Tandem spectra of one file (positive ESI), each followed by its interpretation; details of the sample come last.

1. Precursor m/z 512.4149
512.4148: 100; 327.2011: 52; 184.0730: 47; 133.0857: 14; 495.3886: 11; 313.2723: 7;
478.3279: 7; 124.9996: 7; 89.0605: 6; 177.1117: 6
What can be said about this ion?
Mass differences fit NH3 to 495.3886. Small ions: 89.0605 C4H9O2+. Eluted at 1.6 min.

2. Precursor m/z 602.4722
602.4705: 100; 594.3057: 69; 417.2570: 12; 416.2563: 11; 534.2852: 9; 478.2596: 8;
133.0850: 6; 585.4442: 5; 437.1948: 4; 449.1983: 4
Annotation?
Best ion formula, uncertain: C30H66NO10+. The selected precursor is its M+2 isotope peak. Eluted at 1.6 min.

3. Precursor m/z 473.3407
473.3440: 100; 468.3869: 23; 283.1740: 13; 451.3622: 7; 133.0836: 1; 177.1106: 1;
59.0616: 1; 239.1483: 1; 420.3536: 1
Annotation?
Best ion formula, uncertain: C24H50NaO7+. Eluted at 1.8 min.

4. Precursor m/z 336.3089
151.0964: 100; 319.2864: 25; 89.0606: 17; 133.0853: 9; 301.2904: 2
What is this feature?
[M+NH4]+ of C18H38O4; probably Triethylene Glycol Monododecyl Ether, CCCCCCCCCCCCOCCOCCOCCO or a near isomer. Likely class: Organooxygen compounds. Estimated probability 0.80. Eluted at 1.8 min.
Structure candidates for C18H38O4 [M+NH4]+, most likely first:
Triethylene Glycol Monododecyl Ether, CCCCCCCCCCCCOCCOCCOCCO: 0.80
2-[2-[2-(10-methylundecoxy)ethoxy]ethoxy]ethanol, CC(C)CCCCCCCCCOCCOCCOCCO: 0.03
none of these: 0.17
Peaks:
151.0964: C6H15O4+

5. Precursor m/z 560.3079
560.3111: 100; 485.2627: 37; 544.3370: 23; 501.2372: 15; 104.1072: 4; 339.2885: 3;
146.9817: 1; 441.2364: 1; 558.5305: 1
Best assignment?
Ion formula C26H52KNO7P+; adduct and structure open. A better scan would help confirm this. Eluted at 1.9 min.

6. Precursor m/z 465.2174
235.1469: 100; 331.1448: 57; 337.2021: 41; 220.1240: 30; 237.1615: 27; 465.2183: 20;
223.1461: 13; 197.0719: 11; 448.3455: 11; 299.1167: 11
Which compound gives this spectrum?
Unknown. Eluted at 1.9 min.

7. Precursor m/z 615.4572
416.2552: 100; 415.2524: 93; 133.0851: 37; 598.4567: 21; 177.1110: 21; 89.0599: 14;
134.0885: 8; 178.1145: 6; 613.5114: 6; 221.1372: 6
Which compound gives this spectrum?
C36H64NaO6+; most likely C36H64O6 as [M+Na]+. No structure assigned. Another ion of the same compound would help confirm this. Estimated probability 0.87. Eluted at 1.9 min.
Peaks:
598.4567: C36H63NaO5+•
416.2552: C23H37NaO5+•

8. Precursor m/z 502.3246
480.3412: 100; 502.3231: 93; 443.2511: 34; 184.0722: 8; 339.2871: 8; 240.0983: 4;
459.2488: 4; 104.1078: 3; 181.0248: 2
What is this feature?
Best ion formula, uncertain: C24H50NNaO6P+. A better scan would help confirm this. Eluted at 1.9 min.

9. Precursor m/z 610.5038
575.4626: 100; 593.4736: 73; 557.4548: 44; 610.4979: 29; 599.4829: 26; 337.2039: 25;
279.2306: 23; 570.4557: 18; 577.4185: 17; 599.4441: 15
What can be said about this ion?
Ion formula C36H68NO6+; adduct and structure open. Eluted at 1.9 min.

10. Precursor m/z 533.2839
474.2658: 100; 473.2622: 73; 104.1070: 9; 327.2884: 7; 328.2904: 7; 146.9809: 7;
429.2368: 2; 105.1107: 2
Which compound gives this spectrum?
Mass differences fit C2H4O2 to 473.2622. Small ions: 104.1070 C5H14NO+. Eluted at 2.0 min.

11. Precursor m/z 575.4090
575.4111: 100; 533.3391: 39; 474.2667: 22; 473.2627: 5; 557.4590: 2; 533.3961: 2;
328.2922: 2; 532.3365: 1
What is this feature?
Best ion formula, uncertain: C29H60NaO9+. Another ion of the same compound would help confirm this. Eluted at 2.0 min.

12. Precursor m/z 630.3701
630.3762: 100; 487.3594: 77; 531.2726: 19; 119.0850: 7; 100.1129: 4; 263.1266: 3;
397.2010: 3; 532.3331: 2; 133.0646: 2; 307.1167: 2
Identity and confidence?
Small ions: 119.0850 C9H11+, 100.1129 C6H14N+. Eluted at 2.1 min.

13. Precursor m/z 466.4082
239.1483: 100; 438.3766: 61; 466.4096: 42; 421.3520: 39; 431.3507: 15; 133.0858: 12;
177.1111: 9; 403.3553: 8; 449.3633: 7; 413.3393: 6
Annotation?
Mass differences fit C2H4 to 438.3766, C2H7N to 421.3520. Eluted at 2.2 min.

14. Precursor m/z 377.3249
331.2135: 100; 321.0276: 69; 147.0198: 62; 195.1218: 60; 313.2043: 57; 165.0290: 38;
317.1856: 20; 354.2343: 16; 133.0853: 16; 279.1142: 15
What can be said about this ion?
C21H45O5+; most likely C21H44O5 as [M+H]+. No structure assigned. Eluted at 2.2 min.

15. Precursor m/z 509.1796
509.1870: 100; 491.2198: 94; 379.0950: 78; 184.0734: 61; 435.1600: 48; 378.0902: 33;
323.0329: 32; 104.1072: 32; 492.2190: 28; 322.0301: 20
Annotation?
Small ions: 104.1072 C5H14NO+. Possible markers: 104.1072 (choline). Eluted at 2.2 min.

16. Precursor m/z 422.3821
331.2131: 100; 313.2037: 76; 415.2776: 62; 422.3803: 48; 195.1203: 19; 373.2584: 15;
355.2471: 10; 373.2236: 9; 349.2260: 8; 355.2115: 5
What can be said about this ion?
Best ion formula, uncertain: C23H52NO5+. The call may need more than this one scan. Some main peaks are unassigned, so the spectrum may be mixed. Eluted at 2.2 min.

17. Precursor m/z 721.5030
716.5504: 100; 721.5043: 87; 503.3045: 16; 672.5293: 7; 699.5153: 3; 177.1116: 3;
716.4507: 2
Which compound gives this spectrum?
Best ion formula, uncertain: C36H74NaO12+. Another ion of the same compound would help confirm this. Eluted at 2.3 min.

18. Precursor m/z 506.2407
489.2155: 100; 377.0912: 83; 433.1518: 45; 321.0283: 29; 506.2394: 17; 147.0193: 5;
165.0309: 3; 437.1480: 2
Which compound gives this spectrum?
C23H42NO7P2+; most likely C23H38O7P2 as [M+NH4]+. No structure assigned. Estimated probability 0.81. Eluted at 2.3 min.
Structure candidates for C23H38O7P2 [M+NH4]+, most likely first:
CC(C)(C)c1cc(C(C)(C)C)c(OP2OCC3(CO2)COP(=O)(O)OC3)c(C(C)(C)C)c1 (in silico): 0.18
none of these: 0.82
Peaks:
506.2394: precursor
489.2155: C23H39O7P2+
433.1518: C19H31O7P2+
377.0912: C15H23O7P2+
321.0283: C11H15O7P2+

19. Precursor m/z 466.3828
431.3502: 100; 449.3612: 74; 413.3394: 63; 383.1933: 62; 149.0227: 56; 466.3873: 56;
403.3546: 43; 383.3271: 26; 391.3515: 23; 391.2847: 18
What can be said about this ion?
Mass differences fit C2H5NO2 to 391.3515. Eluted at 2.3 min.

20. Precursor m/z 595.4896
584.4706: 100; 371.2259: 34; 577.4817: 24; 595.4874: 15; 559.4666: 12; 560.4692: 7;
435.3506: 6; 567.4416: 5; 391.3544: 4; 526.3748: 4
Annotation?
Best ion formula, uncertain: C36H67O6+. A better scan would help confirm this. Some main peaks are unassigned, so the spectrum may be mixed. Eluted at 2.3 min.

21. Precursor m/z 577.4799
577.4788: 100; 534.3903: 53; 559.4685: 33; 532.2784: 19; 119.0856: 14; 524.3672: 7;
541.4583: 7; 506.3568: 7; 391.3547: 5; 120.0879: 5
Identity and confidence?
Best ion formula, uncertain: C36H65O5+. Eluted at 2.4 min.

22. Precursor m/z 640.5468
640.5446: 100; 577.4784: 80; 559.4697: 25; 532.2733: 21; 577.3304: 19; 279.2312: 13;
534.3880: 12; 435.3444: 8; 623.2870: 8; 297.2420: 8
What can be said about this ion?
Tentative formulas, best first: C38H74NO6+ (44% of fragment height). Eluted at 2.4 min.

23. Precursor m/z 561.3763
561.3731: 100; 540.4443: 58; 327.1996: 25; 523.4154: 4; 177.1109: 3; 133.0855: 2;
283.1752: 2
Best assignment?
Best ion formula, uncertain: C28H58KO8+. Another ion of the same compound would help confirm this. Eluted at 2.4 min.

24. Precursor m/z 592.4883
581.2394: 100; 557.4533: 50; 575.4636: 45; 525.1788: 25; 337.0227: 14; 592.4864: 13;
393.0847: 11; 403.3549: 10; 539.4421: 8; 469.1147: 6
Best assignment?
Mass differences fit NH3 to 575.4636, H2O + NH3 to 557.4533. Eluted at 2.7 min.

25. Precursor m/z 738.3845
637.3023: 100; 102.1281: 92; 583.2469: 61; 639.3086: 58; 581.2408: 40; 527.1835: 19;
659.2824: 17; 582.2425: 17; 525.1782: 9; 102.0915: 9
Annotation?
Small ions: 102.1281 C6H16N+. Eluted at 2.7 min.

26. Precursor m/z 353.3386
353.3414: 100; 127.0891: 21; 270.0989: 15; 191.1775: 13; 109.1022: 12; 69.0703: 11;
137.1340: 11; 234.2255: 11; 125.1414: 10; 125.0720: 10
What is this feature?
Small ions: 69.0703 C5H9+. Eluted at 2.8 min.

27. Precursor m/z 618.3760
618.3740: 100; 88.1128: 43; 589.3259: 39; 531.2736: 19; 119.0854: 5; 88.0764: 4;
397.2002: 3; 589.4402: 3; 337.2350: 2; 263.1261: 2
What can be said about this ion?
Small ions: 119.0854 C9H11+, 88.1128 C5H14N+, 88.0764 C4H10NO+. Eluted at 2.9 min.

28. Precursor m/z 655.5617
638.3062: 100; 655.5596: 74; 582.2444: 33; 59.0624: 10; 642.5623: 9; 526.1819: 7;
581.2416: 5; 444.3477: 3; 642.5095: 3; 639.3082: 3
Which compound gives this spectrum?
Best ion formula, uncertain: C38H75N2O6+. Another ion of the same compound would help confirm this. Some main peaks are unassigned, so the spectrum may be mixed. Eluted at 2.9 min.

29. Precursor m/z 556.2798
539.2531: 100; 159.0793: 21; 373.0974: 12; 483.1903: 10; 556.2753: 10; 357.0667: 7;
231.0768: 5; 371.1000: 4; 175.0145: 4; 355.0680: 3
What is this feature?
Mass differences fit NH3 to 539.2531. Eluted at 3.0 min.

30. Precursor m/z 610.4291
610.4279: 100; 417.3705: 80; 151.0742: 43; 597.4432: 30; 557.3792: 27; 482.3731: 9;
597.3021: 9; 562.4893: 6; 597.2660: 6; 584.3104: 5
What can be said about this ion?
C34H60NO8+; most likely C34H56O8 as [M+NH4]+. No structure assigned. Likely class: Prenol lipids. A better scan would help confirm this. Estimated probability 0.91. Eluted at 3.0 min.
Structure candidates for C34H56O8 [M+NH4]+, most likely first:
Cc1c(OC2OC(C(=O)O)C(O)C(O)C2O)cc2c(c1C)OC(C)(CCCC(C)CCCC(C)CCCC(C)C)CC2 (in silico): 0.16
none of these: 0.84
Peaks:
610.4279: precursor
482.3731: C32H50O3+•
417.3705: C28H49O2+
151.0742: C9H11O2+

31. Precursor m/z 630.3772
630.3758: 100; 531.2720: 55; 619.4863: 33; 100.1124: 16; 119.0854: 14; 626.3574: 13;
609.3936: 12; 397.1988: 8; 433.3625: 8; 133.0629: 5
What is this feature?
Small ions: 119.0854 C9H11+, 100.1124 C6H14N+. Eluted at 3.0 min.

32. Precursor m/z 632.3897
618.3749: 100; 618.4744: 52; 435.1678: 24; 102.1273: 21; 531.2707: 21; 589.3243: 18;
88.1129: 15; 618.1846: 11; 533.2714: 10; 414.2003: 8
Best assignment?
Small ions: 102.1273 C6H16N+, 88.1129 C5H14N+. Eluted at 3.1 min.

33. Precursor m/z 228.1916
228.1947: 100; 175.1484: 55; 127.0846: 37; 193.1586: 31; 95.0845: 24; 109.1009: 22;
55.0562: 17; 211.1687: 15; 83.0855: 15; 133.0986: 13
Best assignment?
No annotation. Eluted at 3.1 min.

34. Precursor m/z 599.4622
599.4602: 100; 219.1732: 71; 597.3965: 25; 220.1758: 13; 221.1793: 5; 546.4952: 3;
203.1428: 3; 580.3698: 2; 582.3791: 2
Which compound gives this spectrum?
Best ion formula, uncertain: C36H64NaO5+. Another ion of the same compound would help confirm this. Estimated probability 0.70. Eluted at 3.2 min.

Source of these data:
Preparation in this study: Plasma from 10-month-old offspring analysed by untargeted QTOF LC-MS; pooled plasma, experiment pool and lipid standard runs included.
Run type: pooled QC
Data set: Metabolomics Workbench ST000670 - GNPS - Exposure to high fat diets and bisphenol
